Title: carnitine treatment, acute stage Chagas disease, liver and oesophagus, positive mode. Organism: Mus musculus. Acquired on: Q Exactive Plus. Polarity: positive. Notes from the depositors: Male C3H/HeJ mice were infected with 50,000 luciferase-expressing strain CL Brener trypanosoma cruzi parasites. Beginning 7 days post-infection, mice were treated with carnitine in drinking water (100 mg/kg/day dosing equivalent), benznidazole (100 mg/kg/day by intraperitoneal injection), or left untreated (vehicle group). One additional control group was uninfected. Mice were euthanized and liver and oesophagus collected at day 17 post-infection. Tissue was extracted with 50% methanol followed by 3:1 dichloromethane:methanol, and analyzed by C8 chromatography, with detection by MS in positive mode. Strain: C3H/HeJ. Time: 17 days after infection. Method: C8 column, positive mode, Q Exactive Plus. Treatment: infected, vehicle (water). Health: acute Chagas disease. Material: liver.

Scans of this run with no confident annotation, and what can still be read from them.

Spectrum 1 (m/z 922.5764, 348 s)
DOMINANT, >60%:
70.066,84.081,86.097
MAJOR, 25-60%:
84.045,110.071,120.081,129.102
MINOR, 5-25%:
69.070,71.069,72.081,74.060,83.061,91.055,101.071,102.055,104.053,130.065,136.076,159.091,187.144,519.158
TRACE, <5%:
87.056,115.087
By mass alone: 159.091 C10H11N2+, 130.065 C9H8N+, 120.081 C8H10N+, 102.055 C4H8NO2+, 101.071 C4H9N2O+, 91.055 C7H7+, 86.097 C5H12N+, 84.081 C5H10N+, 84.045 C4H6NO+, 83.061 C4H7N2+, 74.060 C3H8NO+, 72.081 C4H10N+, 70.066 C4H8N+, 69.070 C5H9+. Commonly read as 120.081 (phenylalanine immonium), 84.081 (lysine or pipecolate immonium), 84.045 (glutamate or glutamine fragment), though other structures fit.

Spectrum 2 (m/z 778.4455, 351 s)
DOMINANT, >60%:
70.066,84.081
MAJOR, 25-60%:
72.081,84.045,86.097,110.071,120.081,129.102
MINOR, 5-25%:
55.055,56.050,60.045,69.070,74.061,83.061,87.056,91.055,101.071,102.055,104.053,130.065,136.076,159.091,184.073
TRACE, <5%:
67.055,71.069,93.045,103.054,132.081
Best ion formula, uncertain: C36H60N9O10+.
Assigned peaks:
55.055 C4H7+
56.050 C3H6N+
60.045 C2H6NO+
67.055 C5H7+
69.070 C5H9+
70.066 C4H8N+
72.081 C4H10N+
74.061 C3H8NO+
83.061 C4H7N2+
84.045 C4H6NO+
84.081 C5H10N+
86.097 C5H12N+
87.056 C3H7N2O+
91.055 C7H7+
93.045 C5H5N2+
101.071 C4H9N2O+
102.055 C4H8NO2+
103.054 C8H7+
110.071 C5H8N3+
120.081 C8H10N+
129.102 C6H13N2O+
130.065 C9H8N+
132.081 C9H10N+
136.076 C8H10NO+
159.091 C10H11N2+

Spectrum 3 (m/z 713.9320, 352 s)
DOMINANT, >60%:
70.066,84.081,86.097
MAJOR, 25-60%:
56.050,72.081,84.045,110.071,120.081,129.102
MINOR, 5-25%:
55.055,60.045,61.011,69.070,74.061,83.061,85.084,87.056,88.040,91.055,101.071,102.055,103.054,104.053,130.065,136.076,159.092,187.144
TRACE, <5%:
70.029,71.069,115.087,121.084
By mass alone: 159.092 C10H11N2+, 130.065 C9H8N+, 120.081 C8H10N+, 103.054 C8H7+, 102.055 C4H8NO2+, 101.071 C4H9N2O+, 91.055 C7H7+, 88.040 C3H6NO2+, 87.056 C3H7N2O+, 86.097 C5H12N+, 84.081 C5H10N+, 84.045 C4H6NO+, 83.061 C4H7N2+, 74.061 C3H8NO+, 72.081 C4H10N+, 70.066 C4H8N+, 69.070 C5H9+, 60.045 C2H6NO+, 56.050 C3H6N+, 55.055 C4H7+. Commonly read as 120.081 (phenylalanine immonium), 86.097 (leucine or isoleucine immonium), 84.081 (lysine or pipecolate immonium), though other structures fit.
